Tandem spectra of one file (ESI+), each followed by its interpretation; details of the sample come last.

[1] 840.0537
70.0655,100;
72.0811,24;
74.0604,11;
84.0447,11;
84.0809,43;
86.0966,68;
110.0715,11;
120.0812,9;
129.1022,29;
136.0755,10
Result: By mass alone: 129.1022 C6H13N2O+, 120.0812 C8H10N+, 110.0715 C5H8N3+, 86.0966 C5H12N+, 84.0809 C5H10N+, 84.0447 C4H6NO+, 74.0604 C3H8NO+, 72.0811 C4H10N+, 70.0655 C4H8N+. tR 3.7 min.

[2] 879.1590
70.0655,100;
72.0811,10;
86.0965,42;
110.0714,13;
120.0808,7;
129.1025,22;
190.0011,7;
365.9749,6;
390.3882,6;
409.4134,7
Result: By mass alone: 129.1025 C6H13N2O+, 120.0808 C8H10N+, 110.0714 C5H8N3+, 86.0965 C5H12N+, 72.0811 C4H10N+, 70.0655 C4H8N+. tR 3.4 min.

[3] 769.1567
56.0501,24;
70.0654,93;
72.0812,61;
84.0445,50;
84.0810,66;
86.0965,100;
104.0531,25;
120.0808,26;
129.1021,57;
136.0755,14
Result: By mass alone: 136.0755 C8H10NO+, 129.1021 C6H13N2O+, 120.0808 C8H10N+, 86.0965 C5H12N+, 84.0810 C5H10N+, 84.0445 C4H6NO+, 72.0812 C4H10N+, 70.0654 C4H8N+, 56.0501 C3H6N+. tR 4.2 min.
